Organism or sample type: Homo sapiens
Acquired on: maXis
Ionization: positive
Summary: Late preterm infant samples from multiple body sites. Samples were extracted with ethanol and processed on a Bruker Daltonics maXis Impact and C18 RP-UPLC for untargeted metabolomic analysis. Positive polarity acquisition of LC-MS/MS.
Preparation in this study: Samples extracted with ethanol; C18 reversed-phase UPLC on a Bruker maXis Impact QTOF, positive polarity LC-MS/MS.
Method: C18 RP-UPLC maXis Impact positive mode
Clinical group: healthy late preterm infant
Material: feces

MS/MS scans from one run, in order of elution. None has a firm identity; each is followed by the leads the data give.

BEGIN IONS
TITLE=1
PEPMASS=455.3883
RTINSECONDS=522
95.0865 59 C7H11+
105.0692 27 C8H9+
107.0858 65 C8H11+
109.1018 60 C8H13+
119.0863 55 C9H11+
121.1010 80 C9H13+
123.1178 69 C9H15+
131.0844 30 C10H11+
133.1018 85 C10H13+
135.1172 64 C10H15+
145.1019 60 C11H13+
147.1181 59
149.0981 40
149.1341 34
159.1169 69 C12H15+
161.1331 76 C12H17+
171.1180 46
173.1325 100 C13H17+
175.1489 39 C13H19+
185.1324 26 C14H17+
187.1491 83 C14H19+
189.1628 35 C14H21+
199.1484 35 C15H19+
201.1656 40
203.1792 76 C15H23+
213.1647 37 C16H21+
215.1794 38 C16H23+
217.1954 37 C16H25+
219.1761 35
227.1809 28 C17H23+
257.1915 60 C18H25O+
283.2434 43 C21H31+
405.3556 78
423.3670 69
437.3460 48
453.3364 36
END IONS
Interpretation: Tentative composition C31H51O2+.
Ranked candidates for C31H50O2 [M+H]+: alpha-Spinasterol acetate, CCC(C=CC(C)C1CCC2C3=CCC4CC(OC(C)=O)CCC4(C)C3CCC21C)C(C)C 10%; none of these 90%

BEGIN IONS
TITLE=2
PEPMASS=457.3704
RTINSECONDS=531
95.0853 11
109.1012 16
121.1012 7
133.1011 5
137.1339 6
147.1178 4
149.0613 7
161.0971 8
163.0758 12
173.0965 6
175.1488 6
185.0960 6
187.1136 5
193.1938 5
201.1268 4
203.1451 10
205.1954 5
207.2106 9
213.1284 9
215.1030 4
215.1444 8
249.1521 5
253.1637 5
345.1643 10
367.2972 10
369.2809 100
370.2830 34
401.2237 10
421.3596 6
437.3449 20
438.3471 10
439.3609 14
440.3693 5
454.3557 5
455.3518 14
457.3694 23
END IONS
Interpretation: Neutral losses: H2O to 439.3609. Small ions: 121.1012 C9H13+, 109.1012 C8H13+.

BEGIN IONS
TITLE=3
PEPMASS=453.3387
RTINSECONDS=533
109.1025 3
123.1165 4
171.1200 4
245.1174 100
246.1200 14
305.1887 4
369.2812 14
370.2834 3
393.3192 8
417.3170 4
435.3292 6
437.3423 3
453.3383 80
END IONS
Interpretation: Tentative formulas, best first: C24H45N4O4+ (85% of fragment height).

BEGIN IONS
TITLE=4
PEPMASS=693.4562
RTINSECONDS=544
95.0861 1 C7H11+
97.1027 1
115.0759 1 C6H11O2+
117.0907 3 C6H13O2+
175.1328 1 C9H19O3+
186.1242 2
189.1111 1 C9H17O4+
211.0926 7 C9H16NaO4+
227.1288 2 C12H19O4+
233.1766 1
337.1025 3
365.1415 1
389.2552 1 C20H37O7+
415.2332 1 C21H35O8+
437.2157 7 C21H34NaO8+
438.2252 2
439.2219 1
447.2975 1 C23H43O8+
448.2888 1
483.3675 2
484.3679 1
505.2823 1
505.3497 15
506.3551 5
507.3602 1
563.3777 1
621.4316 1
690.4613 2
690.5146 2
691.3683 1
691.4566 4
693.4557 100 precursor
END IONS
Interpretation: Tentative composition C37H66NaO10+.

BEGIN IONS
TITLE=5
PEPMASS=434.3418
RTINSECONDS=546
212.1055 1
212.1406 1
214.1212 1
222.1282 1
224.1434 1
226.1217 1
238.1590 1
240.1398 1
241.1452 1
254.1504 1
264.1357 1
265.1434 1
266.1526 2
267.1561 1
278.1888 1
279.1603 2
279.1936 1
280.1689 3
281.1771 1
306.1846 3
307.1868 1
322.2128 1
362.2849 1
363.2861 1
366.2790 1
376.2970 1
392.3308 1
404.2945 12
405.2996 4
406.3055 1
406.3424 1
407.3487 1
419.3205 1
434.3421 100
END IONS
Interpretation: Neutral losses: C2H2O to 392.3308. Tentative formulas, best first: C30H44NO+ (100% of fragment height). Top candidate: [M+H]+ of C30H43NO. If C30H44NO+: assigned ions: 406.3424 C29H44N+, 404.2945 C28H38NO+, 392.3308 C28H42N+, 376.2970 C27H38N+, 366.2790 C25H36NO+, 362.2849 C26H36N+, 322.2128 C22H28NO+, 306.1846 C21H24NO+, 280.1689 C19H22NO+, 278.1888 C20H24N+, 266.1526 C18H20NO+, 264.1357 C18H18NO+, 254.1504 C17H20NO+, 240.1398 C16H18NO+, 238.1590 C17H20N+, 226.1217 C15H16NO+, 224.1434 C16H18N+, 222.1282 C16H16N+, 214.1212 C14H16NO+, 212.1406 C15H18N+, 212.1055 C14H14NO+.

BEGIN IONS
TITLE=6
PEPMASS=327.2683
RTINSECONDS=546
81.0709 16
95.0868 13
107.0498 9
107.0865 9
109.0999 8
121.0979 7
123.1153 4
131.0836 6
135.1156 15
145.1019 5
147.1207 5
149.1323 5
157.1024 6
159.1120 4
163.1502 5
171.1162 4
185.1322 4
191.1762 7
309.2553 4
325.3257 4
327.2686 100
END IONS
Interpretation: Neutral losses: H2O to 309.2553. Tentative formulas, best first: C23H35O+ (69% of fragment height). If C23H35O+: fragment formulas: 309.2553 C23H33+, 185.1322 C14H17+, 171.1162 C13H15+, 149.1323 C11H17+, 145.1019 C11H13+, 135.1156 C10H15+, 131.0836 C10H11+, 123.1153 C9H15+, 109.0999 C8H13+, 107.0865 C8H11+, 107.0498 C7H7O+, 95.0868 C7H11+, 81.0709 C6H9+.

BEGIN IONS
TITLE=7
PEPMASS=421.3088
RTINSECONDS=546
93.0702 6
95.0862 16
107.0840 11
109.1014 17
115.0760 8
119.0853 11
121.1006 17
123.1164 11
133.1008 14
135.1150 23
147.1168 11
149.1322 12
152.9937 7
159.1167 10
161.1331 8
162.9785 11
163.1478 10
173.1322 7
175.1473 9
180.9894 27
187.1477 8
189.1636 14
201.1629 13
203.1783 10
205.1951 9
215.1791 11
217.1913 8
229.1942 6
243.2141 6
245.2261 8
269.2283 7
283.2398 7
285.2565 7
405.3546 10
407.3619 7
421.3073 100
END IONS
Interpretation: Small ions: 163.1478 C12H19+, 149.1322 C11H17+, 109.1014 C8H13+, 95.0862 C7H11+, 93.0702 C7H9+.

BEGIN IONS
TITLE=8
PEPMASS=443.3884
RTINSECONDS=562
95.0857 5 C7H11+
109.1012 4 C8H13+
119.0851 2 C9H11+
121.0643 5 C8H9O+
121.1008 5 C9H13+
123.1162 2 C9H15+
145.1011 3 C11H13+
147.1169 2 C11H15+
149.0954 8 C10H13O+
149.1314 2 C11H17+
159.1162 3 C12H15+
161.0968 2 C11H13O+
161.1308 3 C12H17+
163.1469 2 C12H19+
171.1160 2 C13H15+
173.0930 3
173.1329 2 C13H17+
175.1467 2 C13H19+
187.1118 2 C13H15O+
187.1474 3 C14H19+
201.1261 2 C14H17O+
239.1793 3 C18H23+
243.1745 6 C17H23O+
253.1956 15
254.1996 3
261.1859 6 C17H25O2+
271.2051 11 C19H27O+
281.2260 4
299.2340 3 C21H31O+
303.2664 4 C21H35O+
310.2320 2
315.2328 2 C21H31O2+
423.3613 12
424.3671 3
441.3723 20
443.3886 100 precursor
END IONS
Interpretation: Tentative composition C30H51O2+. This scan alone may not settle the call.

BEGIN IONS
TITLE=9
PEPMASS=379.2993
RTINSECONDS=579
95.0846 11 C7H11+
105.0335 11 C7H5O+
105.0715 8
109.1013 14 C8H13+
133.1011 6 C10H13+
147.1170 8 C11H15+
149.0970 7 C10H13O+
157.1016 7 C12H13+
158.0735 5
159.1192 12
161.0966 9 C11H13O+
173.0965 25 C12H13O+
173.1358 6
174.1001 6
175.1107 49 C12H15O+
176.1194 7
177.1277 20 C12H17O+
187.1094 14 C13H15O+
189.1262 7 C13H17O+
197.1304 6 C15H17+
199.1103 8 C14H15O+
201.1277 8 C14H17O+
211.1117 7 C15H15O+
213.1271 6 C15H17O+
215.1449 6
225.1243 6 C16H17O+
227.1456 14
239.1445 11 C17H19O+
251.1454 7
253.1565 6 C18H21O+
266.1656 28
267.1738 100 C19H23O+
268.1775 20
269.1795 7
281.1878 6 C20H25O+ (loss of C7H14)
379.2987 42 precursor
END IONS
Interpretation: Tentative composition C27H39O+. This scan alone may not settle the call.

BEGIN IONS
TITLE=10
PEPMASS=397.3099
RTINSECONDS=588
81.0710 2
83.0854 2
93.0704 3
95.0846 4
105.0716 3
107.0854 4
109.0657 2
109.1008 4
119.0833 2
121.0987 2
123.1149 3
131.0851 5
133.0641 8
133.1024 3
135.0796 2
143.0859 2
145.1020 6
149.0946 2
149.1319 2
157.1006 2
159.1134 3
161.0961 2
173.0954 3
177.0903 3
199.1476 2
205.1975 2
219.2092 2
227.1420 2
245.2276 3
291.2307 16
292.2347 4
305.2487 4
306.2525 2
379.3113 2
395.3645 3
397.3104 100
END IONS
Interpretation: Tentative formulas, best first: C27H41O2+ (83% of fragment height). If C27H41O2+: assigned ions: 305.2487 C20H33O2+, 291.2307 C19H31O2+, 245.2276 C18H29+, 227.1420 C16H19O+, 219.2092 C16H27+, 199.1476 C15H19+, 177.0903 C11H13O2+, 173.0954 C12H13O+, 161.0961 C11H13O+, 157.1006 C12H13+, 149.1319 C11H17+, 149.0946 C10H13O+, 145.1020 C11H13+, 143.0859 C11H11+, 135.0796 C9H11O+, 133.1024 C10H13+, 133.0641 C9H9O+, 131.0851 C10H11+, 123.1149 C9H15+, 119.0833 C9H11+, 109.1008 C8H13+, 109.0657 C7H9O+, 107.0854 C8H11+, 95.0846 C7H11+, 93.0704 C7H9+, 83.0854 C6H11+, 81.0710 C6H9+.

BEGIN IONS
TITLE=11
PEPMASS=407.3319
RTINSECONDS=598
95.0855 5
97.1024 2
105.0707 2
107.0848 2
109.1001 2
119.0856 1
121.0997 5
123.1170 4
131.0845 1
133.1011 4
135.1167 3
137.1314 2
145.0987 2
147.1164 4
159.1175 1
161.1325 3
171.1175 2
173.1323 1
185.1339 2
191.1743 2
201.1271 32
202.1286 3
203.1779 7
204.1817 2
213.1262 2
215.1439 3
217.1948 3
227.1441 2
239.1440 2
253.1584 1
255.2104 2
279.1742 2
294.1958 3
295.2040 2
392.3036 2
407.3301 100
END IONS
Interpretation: Tentative composition C22H47O6+. The call may need more than this one scan.

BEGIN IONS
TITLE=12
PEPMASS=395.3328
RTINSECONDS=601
81.0688 9 C6H9+
95.0849 20 C7H11+
107.0850 5 C8H11+
109.1010 16 C8H13+
121.0604 5
123.1170 10 C9H15+
133.1001 8 C10H13+
134.0972 14
143.0843 4 C11H11+
145.1005 17 C11H13+
147.1213 7
157.1005 11 C12H13+
159.1169 19 C12H15+
161.1302 8 C12H17+
185.1320 4 C14H17+
187.1093 6 C13H15O+
189.1270 37 C13H17O+
190.1275 7
199.1465 8 C15H19+
268.1815 4
323.2639 4
354.3727 5
393.2025 4
393.3138 8
393.3491 4
395.3318 100 precursor
END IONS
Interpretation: Tentative composition C28H43O+. The call may need more than this one scan.

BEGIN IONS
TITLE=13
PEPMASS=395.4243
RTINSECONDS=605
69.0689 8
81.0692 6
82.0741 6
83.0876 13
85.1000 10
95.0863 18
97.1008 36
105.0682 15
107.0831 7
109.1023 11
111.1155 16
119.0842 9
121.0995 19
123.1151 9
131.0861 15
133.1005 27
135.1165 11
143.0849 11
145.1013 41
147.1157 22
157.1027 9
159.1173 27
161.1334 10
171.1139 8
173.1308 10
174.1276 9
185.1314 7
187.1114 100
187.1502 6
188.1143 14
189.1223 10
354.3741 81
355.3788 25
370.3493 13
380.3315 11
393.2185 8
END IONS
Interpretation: Small ions: 111.1155 C8H15+, 109.1023 C8H13+, 97.1008 C7H13+, 95.0863 C7H11+, 85.1000 C6H13+, 69.0689 C5H9+.

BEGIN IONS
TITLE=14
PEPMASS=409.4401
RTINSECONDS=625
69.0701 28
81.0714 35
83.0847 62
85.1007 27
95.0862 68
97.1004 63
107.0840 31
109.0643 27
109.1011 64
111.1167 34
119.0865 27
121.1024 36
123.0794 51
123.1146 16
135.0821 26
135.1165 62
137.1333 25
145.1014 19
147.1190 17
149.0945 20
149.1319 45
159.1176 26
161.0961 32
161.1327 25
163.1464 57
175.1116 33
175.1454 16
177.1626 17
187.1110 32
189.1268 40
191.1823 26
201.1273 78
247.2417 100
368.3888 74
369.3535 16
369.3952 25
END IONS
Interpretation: Small ions: 137.1333 C10H17+, 121.1024 C9H13+, 111.1167 C8H15+, 109.1011 C8H13+, 97.1004 C7H13+, 95.0862 C7H11+, 85.1007 C6H13+, 83.0847 C6H11+, 69.0701 C5H9+.

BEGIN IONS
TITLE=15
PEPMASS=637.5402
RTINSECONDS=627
67.0554 6 C5H7+
81.0737 6
83.0859 8 C6H11+
95.0864 10 C7H11+
97.1001 4 C7H13+
109.1015 18 C8H13+
111.1180 7 C8H15+
121.1007 13 C9H13+
123.1154 10 C9H15+
135.1158 15 C10H15+
137.1318 8 C10H17+
149.1356 6
151.1506 5
165.1660 5
175.1476 9 C13H19+
245.2243 6 C18H29+
247.2350 7
263.2404 8
264.2379 5
265.2526 11 C18H33O+
337.2737 87 C21H37O3+
338.2749 26
339.2892 100 C21H39O3+
340.2944 35
411.3643 11
412.3630 8
601.5187 86 C39H69O4+ (loss of 2 H2O)
602.5195 35
603.5247 11
619.5324 8 C39H71O5+ (loss of H2O)
635.4491 4
635.5285 10
END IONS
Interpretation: Tentative composition C39H73O6+.
